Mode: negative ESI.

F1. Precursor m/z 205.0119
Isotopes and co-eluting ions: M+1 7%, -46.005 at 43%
strong (>30%): 137.024 [C7H5O3-]
medium (5-30%): 93.035 [C6H5O-] 97.441
Annotation: Composition C8H6NaO5-; not identified further. This ion alone may not settle the call. Eluted at 508 s. CE 30.

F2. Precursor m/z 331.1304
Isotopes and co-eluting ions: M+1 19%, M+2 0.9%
strong (>30%): 255.114 [C15H15N2O2-]
medium (5-30%): 212.109 [C14H14NO-] 226.075 240.090 [C14H12N2O2-•] 256.117
Annotation: Ion formula probably C17H19N2O5-. Eluted at 529 s. CE 30.

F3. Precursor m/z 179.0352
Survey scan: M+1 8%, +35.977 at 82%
strong (>30%): 121.029 [C7H5O2-]
medium (5-30%): 90.998 114.936 134.988 179.035 [precursor]
weak (<5%): 57.976
Annotation: Likely formula C9H8O4 ([M-H]-, ion C9H7O4-). Eluted at 536 s. CE 30.
Structure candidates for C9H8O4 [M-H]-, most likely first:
  2-Formylphenoxyacetic acid, O=Cc1ccccc1OCC(=O)O 0.20
  not listed 0.80

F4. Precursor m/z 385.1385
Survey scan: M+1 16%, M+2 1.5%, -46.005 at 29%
strong (>30%): 317.151 [C17H21N2O4-] 339.133 [C17H20N2NaO4-]
medium (5-30%): 120.082 [C8H10N-] 148.077 [C9H10NO-] 152.072 [C8H10NO2-] 216.065 [C10H11NNaO3-] 311.137 [C16H20N2NaO3-]
weak (<5%): 124.077 [C7H10NO-]
Annotation: Ion formula probably C18H22N2NaO6-. This ion alone may not settle the call. Eluted at 542 s. CE 30.

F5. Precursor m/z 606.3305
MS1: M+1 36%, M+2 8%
strong (>30%): 124.077 [C7H10NO-] 135.093 [C8H11N2-] 179.083 [C9H11N2O2-] 257.166 [C16H21N2O-] 304.167 [C16H22N3O3-]
medium (5-30%): 97.017 134.098 [C9H12N-] 167.083 [C8H11N2O2-] 305.171 606.330 [precursor]
Annotation: Ion formula probably C33H44N5O6-. Eluted at 551 s. CE 30.

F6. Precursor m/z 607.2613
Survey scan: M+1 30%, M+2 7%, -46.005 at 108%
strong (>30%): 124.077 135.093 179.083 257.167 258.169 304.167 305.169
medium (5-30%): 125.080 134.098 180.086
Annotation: No confident match or formula. Eluted at 552 s. CE 30.

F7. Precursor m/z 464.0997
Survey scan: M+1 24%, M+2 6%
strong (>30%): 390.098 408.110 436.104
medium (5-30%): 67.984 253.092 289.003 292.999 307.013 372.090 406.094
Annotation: Precursor loses CO to 436.104, C2H2O3 to 390.098. Eluted at 555 s. CE 30.

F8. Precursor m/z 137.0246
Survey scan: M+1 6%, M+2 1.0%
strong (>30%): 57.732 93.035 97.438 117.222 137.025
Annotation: Ion formula probably C7H5O3-. May be an in-source fragment. Eluted at 562 s. CE 30.

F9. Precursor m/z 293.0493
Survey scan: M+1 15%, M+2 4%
strong (>30%): 213.092 [C14H13O2-] 293.049 [precursor]
medium (5-30%): 79.958
Annotation: Likely formula C14H14O5S ([M-H]-, ion C14H13O5S-). Eluted at 570 s. CE 30.
Structure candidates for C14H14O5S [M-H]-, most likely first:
  [6-(3-oxobutyl)naphthalen-2-yl] hydrogen sulfate, CC(=O)CCc1ccc2cc(OS(=O)(=O)O)ccc2c1 0.14
  not listed 0.86

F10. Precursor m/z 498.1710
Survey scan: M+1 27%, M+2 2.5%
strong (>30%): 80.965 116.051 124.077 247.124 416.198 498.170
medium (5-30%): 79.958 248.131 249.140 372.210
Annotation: No confident match or formula. Eluted at 575 s. CE 30.

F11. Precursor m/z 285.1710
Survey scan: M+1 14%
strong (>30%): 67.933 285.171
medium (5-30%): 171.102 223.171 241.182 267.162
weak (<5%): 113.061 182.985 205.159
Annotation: Ion formula probably C15H25O5-. Eluted at 608 s. CE 30.

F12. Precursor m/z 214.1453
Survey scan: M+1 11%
strong (>30%): 88.040 [C3H6NO2-]
medium (5-30%): 122.894 170.155 [C10H20NO-] 186.898 214.145 [precursor]
Annotation: Likely formula C11H21NO3 ([M-H]-, ion C11H20NO3-). Likely class: Carboxylic acids and derivatives. Eluted at 690 s. CE 30.
Structure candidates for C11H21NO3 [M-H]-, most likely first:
  Ala-C8:0, CCCCCCCC(=O)NC(C)C(=O)O 0.20
  2-[methyl(octanoyl)amino]acetic acid, CCCCCCCC(=O)N(C)CC(=O)O 0.12
  not listed 0.68

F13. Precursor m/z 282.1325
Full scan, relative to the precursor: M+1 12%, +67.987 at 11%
strong (>30%): 88.040 [C3H6NO2-] 214.145 [C11H20NO3-]
medium (5-30%): 68.085 68.089 170.155 [C10H20NO-] 282.133 [precursor]
weak (<5%): 215.148
Annotation: Likely formula C11H21NO3 ([M-H+HCOONa]-, ion C12H21NNaO5-). This ion alone may not settle the call. Eluted at 693 s. CE 30.

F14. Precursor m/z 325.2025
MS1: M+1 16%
strong (>30%): 325.202 [precursor]
medium (5-30%): 68.004 130.087 151.113 [C10H15O-] 263.202 [C17H27O2-] 289.183 307.192 [C18H27O4-]
weak (<5%): 57.035 [C3H5O-] 111.081 [C7H11O-]
Annotation: Ion formula probably C18H29O5-. Eluted at 695 s. CE 30.

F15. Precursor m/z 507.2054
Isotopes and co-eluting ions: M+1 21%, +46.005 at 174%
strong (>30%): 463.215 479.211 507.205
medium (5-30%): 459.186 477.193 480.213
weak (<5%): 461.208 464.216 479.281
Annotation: Ion formula probably C24H36NaO8S-. This ion alone may not settle the call. Eluted at 700 s. CE 30.

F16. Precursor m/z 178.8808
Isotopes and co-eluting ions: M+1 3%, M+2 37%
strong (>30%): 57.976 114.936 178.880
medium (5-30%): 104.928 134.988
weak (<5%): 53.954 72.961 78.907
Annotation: Reads as inorganic or metal-containing ion. Eluted at 705 s. CE 30.

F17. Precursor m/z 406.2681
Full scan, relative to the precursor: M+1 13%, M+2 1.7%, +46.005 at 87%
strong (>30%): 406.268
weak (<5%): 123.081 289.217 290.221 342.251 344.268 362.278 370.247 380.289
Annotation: Ion formula probably C24H37O5-. What was isolated is the M+1 isotope of that ion. Eluted at 707 s. CE 30.

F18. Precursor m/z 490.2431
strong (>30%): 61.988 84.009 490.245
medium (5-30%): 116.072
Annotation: Unknown. The spectrum may be mixed. Eluted at 709 s. CE 30.

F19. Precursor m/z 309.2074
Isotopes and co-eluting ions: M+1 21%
strong (>30%): 309.207 [precursor]
medium (5-30%): 195.139 [C12H19O2-] 223.134 [C13H19O3-]
weak (<5%): 96.960 174.879 205.123 [C13H17O2-] 256.131 273.185 [C18H25O2-] 279.195 291.196 [C18H27O3-]
Annotation: Likely formula C18H30O4 ([M-H]-, ion C18H29O4-). Eluted at 716 s. CE 30.

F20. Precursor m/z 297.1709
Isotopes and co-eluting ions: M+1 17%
strong (>30%): 253.181 [C15H25O3-] 297.172 [precursor]
medium (5-30%): 254.185 279.160 [C16H23O4-]
Annotation: Likely formula C16H26O5 ([M-H]-, ion C16H25O5-). Eluted at 716 s. CE 30.

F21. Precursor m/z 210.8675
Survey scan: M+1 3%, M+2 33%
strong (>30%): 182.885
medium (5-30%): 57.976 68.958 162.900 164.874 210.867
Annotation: Reads as inorganic or metal-containing ion. Eluted at 717 s. CE 30.

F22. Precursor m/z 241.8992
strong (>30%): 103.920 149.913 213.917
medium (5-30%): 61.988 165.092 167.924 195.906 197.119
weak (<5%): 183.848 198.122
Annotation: Reads as inorganic or metal-containing ion. Eluted at 717 s. CE 30.

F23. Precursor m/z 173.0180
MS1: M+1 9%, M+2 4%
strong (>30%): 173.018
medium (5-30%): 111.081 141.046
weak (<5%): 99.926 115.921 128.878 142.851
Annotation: Likely formula C9H6N2S ([M-H]-, ion C9H5N2S-). Eluted at 718 s. CE 30.

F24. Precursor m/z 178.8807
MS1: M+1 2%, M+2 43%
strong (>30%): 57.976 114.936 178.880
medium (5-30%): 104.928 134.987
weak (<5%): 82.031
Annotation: Reads as inorganic or metal-containing ion. Eluted at 726 s. CE 30.

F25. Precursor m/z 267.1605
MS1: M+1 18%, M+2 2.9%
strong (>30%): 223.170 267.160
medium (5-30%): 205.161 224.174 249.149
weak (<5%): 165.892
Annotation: Formula candidates: C15H23O4- (49% of fragment height). Top candidate: [M-H]- of C15H24O4. Under C15H23O4-: fragment formulas: 249.149 C15H21O3-, 223.170 C14H23O2-. Precursor loses CO2 to 223.170. Eluted at 731 s. CE 30.

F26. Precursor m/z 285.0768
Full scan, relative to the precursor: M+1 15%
strong (>30%): 285.077 [precursor]
medium (5-30%): 68.029 68.033 164.012
weak (<5%): 55.943 107.014 151.004 196.001 243.066 [C14H11O4-] 270.054 [C15H10O5-•]
Annotation: Tentatively isosakuranetin, COc1ccc(C2CC(=O)c3c(O)cc(O)cc3O2)cc1 (C16H14O5, [M-H]-). Likely class: Flavonoids. Eluted at 735 s. CE 30.
Structure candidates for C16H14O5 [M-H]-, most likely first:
  isosakuranetin, COc1ccc(C2CC(=O)c3c(O)cc(O)cc3O2)cc1 0.61
  2,3-dihydrobiochanin A, COc1ccc(C2COc3cc(O)cc(O)c3C2=O)cc1 0.10
  COc1cccc(C2CC(=O)c3c(O)cc(O)cc3O2)c1 0.07
  5,6-Dihydroxy-4'-methoxyflavanone, COc1ccc(C2CC(=O)c3c(ccc(O)c3O)O2)cc1 0.03
  6,8-dihydroxy-2-(4-methoxyphenyl)-2,3-dihydrochromen-4-one, COc1ccc(C2CC(=O)c3cc(O)cc(O)c3O2)cc1 0.03
  not listed 0.16

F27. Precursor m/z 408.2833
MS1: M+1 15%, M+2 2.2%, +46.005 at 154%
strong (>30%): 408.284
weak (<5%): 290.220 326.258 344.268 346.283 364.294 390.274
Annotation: Ion formula probably C24H39O5-. What was isolated is the M+1 isotope of that ion. Eluted at 737 s. CE 30.

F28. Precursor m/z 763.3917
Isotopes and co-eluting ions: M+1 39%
strong (>30%): 121.029 [C7H5O2-] 371.077 [C19H15O8-]
medium (5-30%): 68.050 179.036 [C9H7O4-] 372.081
Annotation: Ion formula probably C40H59O14-. Eluted at 739 s. CE 30.

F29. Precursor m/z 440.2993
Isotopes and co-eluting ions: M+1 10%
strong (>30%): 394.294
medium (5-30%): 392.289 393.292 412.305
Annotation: Precursor loses CH2O2 to 394.294. Eluted at 739 s. CE 30.

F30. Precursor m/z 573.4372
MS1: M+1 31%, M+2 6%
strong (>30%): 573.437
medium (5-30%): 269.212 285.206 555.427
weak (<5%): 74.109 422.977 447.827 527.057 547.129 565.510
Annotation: Ion formula probably C32H61O8-. Eluted at 741 s. CE 30.

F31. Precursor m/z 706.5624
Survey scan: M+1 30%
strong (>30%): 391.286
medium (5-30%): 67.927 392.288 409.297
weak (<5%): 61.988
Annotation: Formula candidates: C42H76NO7- (64% of fragment height). Under C42H76NO7-: fragments: 409.297 C24H41O5-, 391.286 C24H39O4-. Eluted at 742 s. CE 30.

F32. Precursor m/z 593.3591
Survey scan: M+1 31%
strong (>30%): 121.029 [C7H5O2-] 209.045 [C10H9O5-] 593.359 [precursor]
medium (5-30%): 74.025 [C2H4NO2-] 203.083 [C11H11N2O2-]
weak (<5%): 165.019 [C8H5O4-] 464.301 [C26H42NO6-]
Annotation: [M-H]- of C35H50N2O6; probably Trp-CA, CC(CCC(=O)NC(Cc1c[nH]c2ccccc12)C(=O)O)C1CCC2C3C(O)CC4CC(O)CCC4(C)C3CC(O)C12C or a near isomer. A better scan would help confirm this. Eluted at 742 s. CE 30.

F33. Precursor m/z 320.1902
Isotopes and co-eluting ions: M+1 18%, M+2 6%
strong (>30%): 320.190 [precursor]
medium (5-30%): 79.957 106.981 [C2H3O3S-] 138.023 [C3H8NO3S-]
weak (<5%): 59.990 [CH2NS-] 80.965 [HO3S-] 145.180 193.188 212.202 [C13H26NO-]
Annotation: [M-H]- of C15H31NO4S; probably 2-[dodecanoyl(methyl)amino]ethanesulfonic acid, CCCCCCCCCCCC(=O)N(C)CCS(=O)(=O)O or a near isomer. Eluted at 742 s. CE 30.
Structure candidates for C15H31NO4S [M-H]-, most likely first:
  2-[dodecanoyl(methyl)amino]ethanesulfonic acid, CCCCCCCCCCCC(=O)N(C)CCS(=O)(=O)O 0.76
  not listed 0.24

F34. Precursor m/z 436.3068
strong (>30%): 391.285 [C24H39O4-]
medium (5-30%): 409.296 [C24H41O5-]
Annotation: Ion formula probably C25H42NO5-. Eluted at 743 s. CE 30.

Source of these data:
Instrument: Thermo Scientific Q Exactive Plus
